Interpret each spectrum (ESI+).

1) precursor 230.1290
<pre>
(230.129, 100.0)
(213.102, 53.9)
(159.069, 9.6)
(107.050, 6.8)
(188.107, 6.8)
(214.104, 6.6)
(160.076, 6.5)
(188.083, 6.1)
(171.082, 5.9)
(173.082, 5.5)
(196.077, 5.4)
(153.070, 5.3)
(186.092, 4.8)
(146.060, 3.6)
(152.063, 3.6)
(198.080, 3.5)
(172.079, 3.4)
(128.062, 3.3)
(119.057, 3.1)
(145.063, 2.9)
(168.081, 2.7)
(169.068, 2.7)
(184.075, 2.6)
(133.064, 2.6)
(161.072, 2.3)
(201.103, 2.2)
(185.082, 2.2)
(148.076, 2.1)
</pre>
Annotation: Composition C13H16N3O+; not identified further. This scan alone may not settle the call. tR 2.7 min.
Peaks:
- 107.050: C7H7O+
- 133.064: C9H9O+
- 146.060: C9H8NO+
- 153.070: C12H9+
- 159.069: C10H9NO+•
- 160.076: C10H10NO+
- 168.081: C12H10N+
- 184.075: C12H10NO+
- 186.092: C12H12NO+
- 188.107: C12H14NO+
- 201.103: C12H13N2O+
- 213.102: C13H13N2O+
- 230.129: precursor

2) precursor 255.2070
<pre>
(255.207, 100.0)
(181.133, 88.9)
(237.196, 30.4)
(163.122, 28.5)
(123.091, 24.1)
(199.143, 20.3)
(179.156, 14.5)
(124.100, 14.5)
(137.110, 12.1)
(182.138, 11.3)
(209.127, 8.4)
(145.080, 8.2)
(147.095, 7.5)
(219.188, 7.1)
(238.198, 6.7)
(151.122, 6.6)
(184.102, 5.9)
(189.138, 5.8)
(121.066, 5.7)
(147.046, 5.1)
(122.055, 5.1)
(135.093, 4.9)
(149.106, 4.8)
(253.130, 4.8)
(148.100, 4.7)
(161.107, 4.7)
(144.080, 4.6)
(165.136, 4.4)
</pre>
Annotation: Ranked ion formulas (unconfirmed): C14H27N2O2+ (46% of fragment height). Assuming C14H27N2O2+: fragment formulas: 237.196 C14H25N2O+, 199.143 C10H19N2O2+, 189.138 C12H17N2+, 181.133 C10H17N2O+, 151.122 C9H15N2+, 123.091 C7H11N2+, 121.066 C8H9O+. Losses from the precursor: H2O to 237.196, C4H8 to 199.143. tR 2.7 min.

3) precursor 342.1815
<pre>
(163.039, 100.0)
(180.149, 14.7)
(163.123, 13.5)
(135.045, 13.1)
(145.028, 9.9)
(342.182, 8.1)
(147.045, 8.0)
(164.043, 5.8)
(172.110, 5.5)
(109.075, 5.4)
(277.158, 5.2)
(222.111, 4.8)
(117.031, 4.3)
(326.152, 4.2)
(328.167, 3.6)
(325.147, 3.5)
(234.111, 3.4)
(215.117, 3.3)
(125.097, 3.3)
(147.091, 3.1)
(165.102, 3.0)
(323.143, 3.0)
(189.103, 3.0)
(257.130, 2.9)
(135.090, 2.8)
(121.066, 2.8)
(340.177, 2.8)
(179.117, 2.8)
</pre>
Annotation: Ion formula probably C19H24N3O3+. tR 2.9 min.
Peaks:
- 109.075: C6H9N2+
- 135.045: C8H7O2+
- 145.028: C9H5O2+
- 147.045: C9H7O2+
- 163.039: C9H7O3+
- 163.123: C10H15N2+
- 180.149: C10H18N3+

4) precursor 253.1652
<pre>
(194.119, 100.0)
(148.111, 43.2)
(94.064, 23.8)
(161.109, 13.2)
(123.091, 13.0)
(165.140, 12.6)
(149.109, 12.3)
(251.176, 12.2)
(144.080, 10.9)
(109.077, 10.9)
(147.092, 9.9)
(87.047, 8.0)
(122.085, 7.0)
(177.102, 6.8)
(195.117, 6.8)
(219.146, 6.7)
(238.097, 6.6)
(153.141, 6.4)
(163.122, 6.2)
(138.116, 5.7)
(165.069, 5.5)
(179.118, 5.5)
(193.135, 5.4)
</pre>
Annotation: Fragments with one fitting formula: 148.111 C10H14N+, 147.092 C9H11N2+, 123.091 C7H11N2+, 109.077 C6H9N2+, 94.064 C6H8N+. tR 3.1 min.

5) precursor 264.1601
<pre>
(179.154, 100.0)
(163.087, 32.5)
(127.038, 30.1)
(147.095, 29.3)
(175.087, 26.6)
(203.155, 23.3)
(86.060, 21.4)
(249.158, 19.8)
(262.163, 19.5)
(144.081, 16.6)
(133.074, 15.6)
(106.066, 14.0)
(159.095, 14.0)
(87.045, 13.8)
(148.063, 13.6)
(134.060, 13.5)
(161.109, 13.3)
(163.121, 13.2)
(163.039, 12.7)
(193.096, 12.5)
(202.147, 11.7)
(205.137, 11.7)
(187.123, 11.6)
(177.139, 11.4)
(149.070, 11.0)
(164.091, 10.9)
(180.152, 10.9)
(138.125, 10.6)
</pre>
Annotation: Ion formula probably C15H22NO3+. Some main peaks are unassigned, so the spectrum may be mixed. tR 3.2 min.

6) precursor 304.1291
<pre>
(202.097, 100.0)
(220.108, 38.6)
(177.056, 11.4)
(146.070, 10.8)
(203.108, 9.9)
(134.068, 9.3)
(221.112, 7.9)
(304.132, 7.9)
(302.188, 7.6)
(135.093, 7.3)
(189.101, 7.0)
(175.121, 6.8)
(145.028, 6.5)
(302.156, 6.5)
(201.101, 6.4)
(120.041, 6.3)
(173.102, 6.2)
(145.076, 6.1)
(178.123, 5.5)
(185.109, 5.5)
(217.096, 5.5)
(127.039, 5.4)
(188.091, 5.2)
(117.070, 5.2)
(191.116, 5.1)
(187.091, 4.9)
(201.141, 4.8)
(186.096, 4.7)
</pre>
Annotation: Ion formula probably C15H18N3O4+. tR 3.2 min.
Peaks:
- 117.070: C9H9+
- 127.039: C6H7O3+
- 145.028: C9H5O2+
- 145.076: C9H9N2+
- 146.070: C8H8N3+
- 178.123: C11H16NO+
- 188.091: C8H14NO4+
- 201.101: C12H13N2O+
- 202.097: C11H12N3O+
- 203.108: C13H15O2+
- 217.096: C12H13N2O2+
- 220.108: C11H14N3O2+
- 304.132: precursor

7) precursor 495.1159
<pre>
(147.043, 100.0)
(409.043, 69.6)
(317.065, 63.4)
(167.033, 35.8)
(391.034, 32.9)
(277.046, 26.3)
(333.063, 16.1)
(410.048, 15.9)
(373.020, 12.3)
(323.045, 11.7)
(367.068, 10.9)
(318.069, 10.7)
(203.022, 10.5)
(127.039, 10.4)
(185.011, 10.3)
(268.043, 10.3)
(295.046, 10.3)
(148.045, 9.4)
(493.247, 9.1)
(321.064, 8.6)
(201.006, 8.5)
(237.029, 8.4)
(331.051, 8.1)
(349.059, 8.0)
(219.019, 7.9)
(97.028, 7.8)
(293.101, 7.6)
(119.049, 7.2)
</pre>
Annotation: Probably not a sample metabolite as such: calcium adduct ion, CaC13H30N3O12Cl+. tR 3.3 min.

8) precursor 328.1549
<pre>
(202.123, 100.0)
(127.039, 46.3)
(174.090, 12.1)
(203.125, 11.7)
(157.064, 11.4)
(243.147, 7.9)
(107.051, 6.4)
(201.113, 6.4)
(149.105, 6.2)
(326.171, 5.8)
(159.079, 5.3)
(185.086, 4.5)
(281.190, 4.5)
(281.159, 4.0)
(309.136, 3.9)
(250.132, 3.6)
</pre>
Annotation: Ion formula probably C19H22NO4+. This scan alone may not settle the call. tR 3.3 min.
Peaks:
- 127.039: C6H7O3+
- 201.113: C10H17O4+
- 202.123: C13H16NO+

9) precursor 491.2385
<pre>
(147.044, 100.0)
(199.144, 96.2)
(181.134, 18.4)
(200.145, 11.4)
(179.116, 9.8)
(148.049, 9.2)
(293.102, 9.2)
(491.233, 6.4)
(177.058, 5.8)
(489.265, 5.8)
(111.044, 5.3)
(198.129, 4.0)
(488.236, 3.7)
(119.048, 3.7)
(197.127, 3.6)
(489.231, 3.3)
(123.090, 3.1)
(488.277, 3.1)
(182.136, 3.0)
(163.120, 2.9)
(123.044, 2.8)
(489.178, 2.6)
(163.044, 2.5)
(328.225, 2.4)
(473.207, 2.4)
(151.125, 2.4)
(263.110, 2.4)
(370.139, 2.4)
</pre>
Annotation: Ion formula probably C25H35N2O8+. tR 3.4 min.
Peaks:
- 111.044: C6H7O2+
- 147.044: C9H7O2+
- 181.134: C10H17N2O+
- 199.144: C10H19N2O2+
- 293.102: C15H17O6+
- 491.233: precursor

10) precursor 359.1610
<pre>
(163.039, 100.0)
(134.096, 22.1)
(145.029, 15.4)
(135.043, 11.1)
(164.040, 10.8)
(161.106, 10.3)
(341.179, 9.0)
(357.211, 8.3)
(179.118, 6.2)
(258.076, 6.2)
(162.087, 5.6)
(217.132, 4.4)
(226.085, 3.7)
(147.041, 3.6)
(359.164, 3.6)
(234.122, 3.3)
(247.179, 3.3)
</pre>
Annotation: Ion formula probably C19H23N2O5+. tR 3.6 min.
Peaks:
- 134.096: C9H12N+
- 145.029: C9H5O2+
- 163.039: C9H7O3+
- 179.118: C10H15N2O+
- 258.076: C14H12NO4+
- 359.164: precursor

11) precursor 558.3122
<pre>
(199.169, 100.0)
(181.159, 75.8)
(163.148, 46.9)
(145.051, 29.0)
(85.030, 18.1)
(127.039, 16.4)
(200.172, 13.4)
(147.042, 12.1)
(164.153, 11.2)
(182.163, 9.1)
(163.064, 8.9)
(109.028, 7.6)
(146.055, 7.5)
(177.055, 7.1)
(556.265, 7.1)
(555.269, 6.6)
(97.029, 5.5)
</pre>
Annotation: Ion C24H48NO13+, likely [M+NH4]+ of C24H44O13; structure open. This scan alone may not settle the call. tR 3.8 min.
Peaks:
- 109.028: C6H5O2+
- 127.039: C6H7O3+
- 163.148: C12H19+
- 177.055: C10H9O3+
- 181.159: C12H21O+
- 199.169: C12H23O2+

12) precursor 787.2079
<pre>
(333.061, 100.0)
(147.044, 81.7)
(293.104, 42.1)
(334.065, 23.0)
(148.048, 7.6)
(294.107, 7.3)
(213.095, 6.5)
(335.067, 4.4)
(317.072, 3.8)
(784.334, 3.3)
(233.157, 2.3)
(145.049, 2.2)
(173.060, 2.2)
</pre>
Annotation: Ion formula probably C37H39O19+. This spectrum alone may not be enough to confirm it. tR 3.9 min.
Peaks:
- 147.044: C9H7O2+
- 333.061: C16H13O8+

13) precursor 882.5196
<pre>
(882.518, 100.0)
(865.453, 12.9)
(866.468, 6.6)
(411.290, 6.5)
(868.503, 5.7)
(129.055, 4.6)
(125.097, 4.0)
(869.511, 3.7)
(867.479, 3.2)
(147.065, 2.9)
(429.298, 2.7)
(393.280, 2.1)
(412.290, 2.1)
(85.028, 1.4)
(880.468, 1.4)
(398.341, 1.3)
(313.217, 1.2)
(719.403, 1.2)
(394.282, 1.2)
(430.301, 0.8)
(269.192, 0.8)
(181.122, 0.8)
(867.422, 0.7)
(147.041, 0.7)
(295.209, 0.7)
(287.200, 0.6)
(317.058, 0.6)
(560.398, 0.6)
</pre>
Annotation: Fragments with one fitting formula: 125.097 C8H13O+, 85.028 C4H5O2+. tR 4.0 min.

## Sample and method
Sample origin: Solanum tuberosum
Mass spectrometer: maXis
Preparation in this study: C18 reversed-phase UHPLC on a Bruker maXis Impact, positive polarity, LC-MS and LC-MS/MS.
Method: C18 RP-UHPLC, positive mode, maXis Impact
Data set: Food potato 2018
Tags: Food, potato
